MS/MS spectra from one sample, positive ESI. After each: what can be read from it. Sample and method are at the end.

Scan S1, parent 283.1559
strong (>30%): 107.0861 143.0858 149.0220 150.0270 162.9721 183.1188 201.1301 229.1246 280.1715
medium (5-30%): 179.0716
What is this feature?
Ion formula C15H23O5+; adduct and structure open. A better scan would help confirm this. Much of the strong signal is not assigned to this ion. Retention time: 206 s.

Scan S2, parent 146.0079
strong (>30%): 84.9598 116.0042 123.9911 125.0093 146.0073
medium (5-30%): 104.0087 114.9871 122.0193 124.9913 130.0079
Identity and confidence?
No formula scored well. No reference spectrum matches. Retention time: 163 s.

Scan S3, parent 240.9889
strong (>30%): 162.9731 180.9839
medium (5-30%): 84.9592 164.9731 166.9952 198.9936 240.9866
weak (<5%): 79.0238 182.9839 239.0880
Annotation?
Reads as inorganic or metal-containing ion. (p = 0.80). Retention time: 144 s.

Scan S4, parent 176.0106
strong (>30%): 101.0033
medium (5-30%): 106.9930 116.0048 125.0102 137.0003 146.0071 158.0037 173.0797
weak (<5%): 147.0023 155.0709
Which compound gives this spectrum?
Candidate ion formulas, none certain: C5H7NO4P+ 0.14. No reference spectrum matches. Retention time: 181 s.

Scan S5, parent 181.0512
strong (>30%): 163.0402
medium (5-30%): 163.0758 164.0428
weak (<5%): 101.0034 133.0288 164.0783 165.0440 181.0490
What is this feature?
Likely formula C9H8O4 ([M+H]+, ion C9H9O4+). (p = 0.86). Retention time: 200 s.
Possible structures for C9H8O4 [M+H]+ (probability): Caffeic acid, O=C(O)C=Cc1ccc(O)c(O)c1 (14%) | not listed (86%)
Peak assignments: 163.0402 C9H7O3+ (H2O lost) | 181.0490 precursor

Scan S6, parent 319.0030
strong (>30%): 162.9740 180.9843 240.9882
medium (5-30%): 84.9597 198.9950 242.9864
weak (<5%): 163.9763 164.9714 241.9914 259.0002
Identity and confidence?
Reads as inorganic or metal-containing ion. (p = 0.80). Retention time: 106 s.

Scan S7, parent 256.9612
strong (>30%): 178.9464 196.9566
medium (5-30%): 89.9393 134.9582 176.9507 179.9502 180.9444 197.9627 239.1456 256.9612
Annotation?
Reads as inorganic or metal-containing ion. (p = 0.80). Retention time: 114 s.

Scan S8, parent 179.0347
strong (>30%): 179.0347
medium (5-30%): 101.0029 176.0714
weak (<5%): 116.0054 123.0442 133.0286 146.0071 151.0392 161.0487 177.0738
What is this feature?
Neutral losses: CO to 151.0392, CH2O2 to 133.0286. No formula scored well. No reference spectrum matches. Retention time: 161 s.

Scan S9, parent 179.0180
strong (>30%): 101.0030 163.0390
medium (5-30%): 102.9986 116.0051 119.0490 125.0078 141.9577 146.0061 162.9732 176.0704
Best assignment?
Ion formula C4H12NaO2S2+; adduct and structure open. A better scan would help confirm this. (p = 0.91). Retention time: 208 s.
Peak assignments: 101.0030 C2H6NaOS+ (C2H6OS lost)

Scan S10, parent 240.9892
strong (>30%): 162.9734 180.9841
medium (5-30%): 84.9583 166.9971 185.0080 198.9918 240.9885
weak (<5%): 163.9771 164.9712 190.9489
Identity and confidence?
Reads as inorganic or metal-containing ion. (p = 0.80). Retention time: 118 s.

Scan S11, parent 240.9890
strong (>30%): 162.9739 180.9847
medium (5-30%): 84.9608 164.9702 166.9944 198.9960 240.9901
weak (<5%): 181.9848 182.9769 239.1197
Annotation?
Reads as inorganic or metal-containing ion. (p = 0.80). Retention time: 143 s.

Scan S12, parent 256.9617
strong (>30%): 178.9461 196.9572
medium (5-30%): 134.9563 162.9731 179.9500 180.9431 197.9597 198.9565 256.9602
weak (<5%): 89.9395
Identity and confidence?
Reads as inorganic or metal-containing ion. (p = 0.80). Retention time: 115 s.

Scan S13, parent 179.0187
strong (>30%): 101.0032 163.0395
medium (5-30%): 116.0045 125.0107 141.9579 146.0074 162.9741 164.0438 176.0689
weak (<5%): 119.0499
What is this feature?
Best ion formula, uncertain: C4H12NaO2S2+. A better scan would help confirm this. Retention time: 206 s.

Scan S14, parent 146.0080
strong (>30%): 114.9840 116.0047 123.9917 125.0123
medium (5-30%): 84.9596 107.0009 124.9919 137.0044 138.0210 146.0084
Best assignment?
No formula scored well. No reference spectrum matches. Retention time: 125 s.

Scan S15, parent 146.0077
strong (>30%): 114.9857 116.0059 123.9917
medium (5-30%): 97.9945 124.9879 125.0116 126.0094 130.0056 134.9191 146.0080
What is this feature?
No formula scored well. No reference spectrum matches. Retention time: 139 s.

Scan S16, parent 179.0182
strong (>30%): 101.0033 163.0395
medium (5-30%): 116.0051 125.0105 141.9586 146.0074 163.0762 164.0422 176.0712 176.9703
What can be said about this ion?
Ion formula C4H12NaO2S2+; adduct and structure open. A better scan would help confirm this. (p = 0.91). Retention time: 207 s.
Peak assignments: 101.0033 C2H6NaOS+ (C2H6OS lost)

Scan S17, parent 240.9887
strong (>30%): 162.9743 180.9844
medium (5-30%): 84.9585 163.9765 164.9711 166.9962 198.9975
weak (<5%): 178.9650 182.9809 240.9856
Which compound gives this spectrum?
Reads as inorganic or metal-containing ion. (p = 0.80). Retention time: 117 s.

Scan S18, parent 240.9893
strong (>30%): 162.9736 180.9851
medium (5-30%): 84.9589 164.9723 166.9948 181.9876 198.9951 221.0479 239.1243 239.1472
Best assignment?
Reads as inorganic or metal-containing ion. A better scan would help confirm this. (p = 0.78). Retention time: 189 s.

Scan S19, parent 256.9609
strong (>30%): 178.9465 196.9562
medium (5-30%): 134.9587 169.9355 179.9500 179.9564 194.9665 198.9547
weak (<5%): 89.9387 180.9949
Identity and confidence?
Reads as inorganic or metal-containing ion. (p = 0.80). Retention time: 128 s.

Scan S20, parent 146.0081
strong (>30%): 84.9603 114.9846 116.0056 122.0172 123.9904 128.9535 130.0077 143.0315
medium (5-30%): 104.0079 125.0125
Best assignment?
No formula scored well. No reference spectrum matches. Retention time: 209 s.

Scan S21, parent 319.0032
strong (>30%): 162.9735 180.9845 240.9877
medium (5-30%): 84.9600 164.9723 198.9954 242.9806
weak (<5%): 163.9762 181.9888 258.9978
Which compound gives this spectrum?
Reads as inorganic or metal-containing ion. (p = 0.80). Retention time: 120 s.

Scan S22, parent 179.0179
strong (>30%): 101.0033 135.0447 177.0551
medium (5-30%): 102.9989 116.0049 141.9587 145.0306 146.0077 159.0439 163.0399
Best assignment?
Ion formula C4H12NaO2S2+; adduct and structure open. A better scan would help confirm this. Retention time: 215 s.

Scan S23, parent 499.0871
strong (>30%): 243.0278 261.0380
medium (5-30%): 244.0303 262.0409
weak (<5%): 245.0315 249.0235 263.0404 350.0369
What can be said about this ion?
Best ion formula, uncertain: C22H20NaO12+. (p = 0.75). Retention time: 195 s.
Peak assignments: 243.0278 C11H8NaO5+ | 261.0380 C11H10NaO6+

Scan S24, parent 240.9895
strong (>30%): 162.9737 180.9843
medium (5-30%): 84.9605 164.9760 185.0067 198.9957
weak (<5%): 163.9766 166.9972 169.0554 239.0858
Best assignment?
Reads as inorganic or metal-containing ion. (p = 0.80). Retention time: 132 s.

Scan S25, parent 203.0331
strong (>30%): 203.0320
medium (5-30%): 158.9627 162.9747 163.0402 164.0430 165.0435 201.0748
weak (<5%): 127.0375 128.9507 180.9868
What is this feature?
Best ion formula, uncertain: C9H8NaO4+. A better scan would help confirm this. Retention time: 202 s.

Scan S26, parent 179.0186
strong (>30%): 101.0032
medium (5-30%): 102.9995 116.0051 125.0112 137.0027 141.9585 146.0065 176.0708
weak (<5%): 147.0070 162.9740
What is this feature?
Best ion formula, uncertain: C4H12NaO2S2+. This ion alone may not settle the call. (p = 0.85). Retention time: 175 s.
Peak assignments: 101.0032 C2H6NaOS+ (C2H6OS lost)

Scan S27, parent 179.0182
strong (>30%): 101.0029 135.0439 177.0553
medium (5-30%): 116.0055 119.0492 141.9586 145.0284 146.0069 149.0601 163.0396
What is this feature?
Ion formula C4H12NaO2S2+; adduct and structure open. A better scan would help confirm this. Retention time: 214 s.

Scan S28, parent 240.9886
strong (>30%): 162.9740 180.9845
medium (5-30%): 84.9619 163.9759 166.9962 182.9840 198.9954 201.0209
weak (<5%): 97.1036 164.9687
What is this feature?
Reads as inorganic or metal-containing ion. A better scan would help confirm this. (p = 0.78). Retention time: 157 s.

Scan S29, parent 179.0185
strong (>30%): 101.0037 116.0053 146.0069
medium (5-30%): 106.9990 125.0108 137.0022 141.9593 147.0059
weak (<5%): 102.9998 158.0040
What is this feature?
Ion formula C4H12NaO2S2+; adduct and structure open. This ion alone may not settle the call. Much of the strong signal is not assigned to this ion. Retention time: 110 s.

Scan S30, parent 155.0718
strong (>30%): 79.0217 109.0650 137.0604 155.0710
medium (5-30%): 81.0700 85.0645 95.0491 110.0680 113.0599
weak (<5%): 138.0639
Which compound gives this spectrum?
Likely formula C8H10O3 ([M+H]+, ion C8H11O3+). (p = 0.78). Retention time: 196 s.
Peak assignments: 81.0700 C6H9+ (C2H2O3 lost) | 85.0645 C5H9O+ (C3H2O2 lost) | 95.0491 C6H7O+ (C2H4O2 lost) | 109.0650 C7H9O+ (CH2O2 lost) | 113.0599 C6H9O2+ (C2H2O lost) | 137.0604 C8H9O2+ (H2O lost) | 155.0710 precursor

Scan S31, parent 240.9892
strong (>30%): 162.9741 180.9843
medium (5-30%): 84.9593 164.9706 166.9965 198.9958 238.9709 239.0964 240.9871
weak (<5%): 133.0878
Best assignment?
Reads as inorganic or metal-containing ion. (p = 0.80). Retention time: 106 s.

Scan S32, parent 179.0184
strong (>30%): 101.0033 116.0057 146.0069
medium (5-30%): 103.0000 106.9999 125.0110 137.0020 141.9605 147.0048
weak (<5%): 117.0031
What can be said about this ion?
Best ion formula, uncertain: C4H12NaO2S2+. This ion alone may not settle the call. (p = 0.84). Retention time: 111 s.
Peak assignments: 101.0033 C2H6NaOS+ (C2H6OS lost)

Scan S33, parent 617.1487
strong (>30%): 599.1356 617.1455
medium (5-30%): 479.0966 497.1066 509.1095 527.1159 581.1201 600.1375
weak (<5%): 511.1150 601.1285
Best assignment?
Tentatively Vicenin 2, O=c1cc(-c2ccc(O)cc2)oc2c(C3OC(CO)C(O)C(O)C3O)c(O)c(C3OC(CO)C(O)C(O)C3O)c(O)c12 (C27H30O15, [M+Na]+). Class: Flavonoids. (p = 0.59). Retention time: 176 s.
Possible structures for C27H30O15 [M+Na]+ (probability): Vicenin 2, O=c1cc(-c2ccc(O)cc2)oc2c(C3OC(CO)C(O)C(O)C3O)c(O)c(C3OC(CO)C(O)C(O)C3O)c(O)c12 (59%) | O=c1c(-c2ccc(O)cc2)coc2c(C3OC(CO)C(O)C(O)C3O)c(O)c(C3OC(CO)C(O)C(O)C3O)c(O)c12 (19%) | not listed (22%)
Peak assignments: 527.1159 C24H24NaO12+ (C3H6O3 lost) | 599.1356 C27H28NaO14+ (H2O lost) | 617.1455 precursor

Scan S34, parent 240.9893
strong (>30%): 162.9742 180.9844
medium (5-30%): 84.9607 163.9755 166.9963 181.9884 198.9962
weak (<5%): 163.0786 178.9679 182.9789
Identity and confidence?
Reads as inorganic or metal-containing ion. (p = 0.80). Retention time: 170 s.

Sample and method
Mass spectrometer: Maxis II HD Bruker q-TOF
Method: filtering window 7 Da
Material: NIH natural products library plate 15
Dataset: Filtering window from 0.5 to 10 Da - NIH natural products plate 15
